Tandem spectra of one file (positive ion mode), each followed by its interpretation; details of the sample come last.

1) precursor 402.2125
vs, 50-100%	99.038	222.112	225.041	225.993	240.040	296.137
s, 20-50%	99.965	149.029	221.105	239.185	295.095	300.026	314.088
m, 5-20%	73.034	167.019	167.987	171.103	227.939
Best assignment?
Reads as siloxane background ion. A better scan would help confirm this. tR 59.3 min.

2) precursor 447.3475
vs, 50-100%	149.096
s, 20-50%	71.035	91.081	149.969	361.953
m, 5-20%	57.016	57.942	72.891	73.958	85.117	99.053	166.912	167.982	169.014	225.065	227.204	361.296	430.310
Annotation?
Ion formula probably C28H47O4+. Much of the strong signal is not assigned to this ion. tR 59.3 min.

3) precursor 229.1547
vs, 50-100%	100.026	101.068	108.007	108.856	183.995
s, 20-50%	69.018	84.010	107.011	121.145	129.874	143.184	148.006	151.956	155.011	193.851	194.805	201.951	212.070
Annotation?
Ion formula probably C11H21N2O3+. A better scan would help confirm this. Much of the strong signal is not assigned to this ion. tR 59.3 min.

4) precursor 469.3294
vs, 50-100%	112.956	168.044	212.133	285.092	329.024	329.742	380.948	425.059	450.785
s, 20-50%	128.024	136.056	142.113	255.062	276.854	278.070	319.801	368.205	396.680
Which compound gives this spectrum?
Ion formula probably C28H46NaO4+. Another ion of the same compound would help confirm this. Much of the strong signal is not assigned to this ion. tR 59.3 min.

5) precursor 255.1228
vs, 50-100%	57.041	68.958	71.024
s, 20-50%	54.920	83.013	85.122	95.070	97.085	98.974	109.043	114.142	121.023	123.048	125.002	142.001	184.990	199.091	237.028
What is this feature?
No formula scored well. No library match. tR 59.3 min.

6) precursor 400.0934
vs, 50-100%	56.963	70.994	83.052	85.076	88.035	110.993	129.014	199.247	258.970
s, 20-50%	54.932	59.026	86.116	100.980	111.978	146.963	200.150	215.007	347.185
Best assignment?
No formula scored well. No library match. tR 59.3 min.

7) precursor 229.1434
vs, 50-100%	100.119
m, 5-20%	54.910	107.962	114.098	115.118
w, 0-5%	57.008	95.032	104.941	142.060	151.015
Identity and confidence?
Ion formula probably C12H21O4+. Another ion of the same compound would help confirm this. Much of the strong signal is not assigned to this ion. tR 59.3 min.

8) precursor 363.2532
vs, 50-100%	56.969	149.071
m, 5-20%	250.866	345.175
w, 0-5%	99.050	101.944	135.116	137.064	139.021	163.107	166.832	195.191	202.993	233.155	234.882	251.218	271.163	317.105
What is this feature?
Ion formula probably C22H35O4+. A better scan would help confirm this. Much of the strong signal is not assigned to this ion. tR 59.3 min.

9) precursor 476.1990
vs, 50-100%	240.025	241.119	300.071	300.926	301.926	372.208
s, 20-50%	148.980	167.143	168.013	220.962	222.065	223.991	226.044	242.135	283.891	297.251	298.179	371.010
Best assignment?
No formula scored well. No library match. tR 59.3 min.

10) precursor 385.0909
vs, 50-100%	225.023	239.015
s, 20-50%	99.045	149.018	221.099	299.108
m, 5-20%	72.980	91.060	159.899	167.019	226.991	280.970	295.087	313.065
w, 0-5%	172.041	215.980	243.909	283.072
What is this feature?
Reads as siloxane background ion. A better scan would help confirm this. tR 59.3 min.

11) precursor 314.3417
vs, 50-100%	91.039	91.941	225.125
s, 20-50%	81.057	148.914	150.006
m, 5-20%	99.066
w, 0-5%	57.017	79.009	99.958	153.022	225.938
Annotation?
No formula scored well. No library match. tR 59.3 min.

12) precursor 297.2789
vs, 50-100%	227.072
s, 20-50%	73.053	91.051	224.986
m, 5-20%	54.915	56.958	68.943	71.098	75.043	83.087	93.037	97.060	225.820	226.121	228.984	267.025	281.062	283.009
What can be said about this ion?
Ion formula probably C19H37O2+. Much of the strong signal is not assigned to this ion. tR 59.3 min.

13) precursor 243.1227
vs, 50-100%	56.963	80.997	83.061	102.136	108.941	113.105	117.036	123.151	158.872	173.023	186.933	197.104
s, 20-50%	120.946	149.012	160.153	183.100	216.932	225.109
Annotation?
Ion formula probably C12H19O5+. Much of the strong signal is not assigned to this ion. tR 59.3 min.

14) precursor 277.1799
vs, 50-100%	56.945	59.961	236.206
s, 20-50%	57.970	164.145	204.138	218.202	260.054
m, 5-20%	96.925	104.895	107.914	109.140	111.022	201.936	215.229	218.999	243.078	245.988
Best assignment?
Ion formula probably C17H25O3+. A better scan would help confirm this. Much of the strong signal is not assigned to this ion. tR 59.3 min.

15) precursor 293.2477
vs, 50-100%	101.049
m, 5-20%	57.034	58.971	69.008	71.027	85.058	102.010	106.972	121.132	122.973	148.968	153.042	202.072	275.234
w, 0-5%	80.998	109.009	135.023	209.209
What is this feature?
Ion formula probably C19H33O2+. Much of the strong signal is not assigned to this ion. tR 59.3 min.

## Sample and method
Species: Homo sapiens
Acquired on: Orbitrap Eclipse
Preparation in this study: NIST SRM 1950 plasma lipid extract, capillary nanoLC, nanoelectrospray, Orbitrap Eclipse; data-dependent MS/MS acquired in Orbitrap or linear ion trap.
Run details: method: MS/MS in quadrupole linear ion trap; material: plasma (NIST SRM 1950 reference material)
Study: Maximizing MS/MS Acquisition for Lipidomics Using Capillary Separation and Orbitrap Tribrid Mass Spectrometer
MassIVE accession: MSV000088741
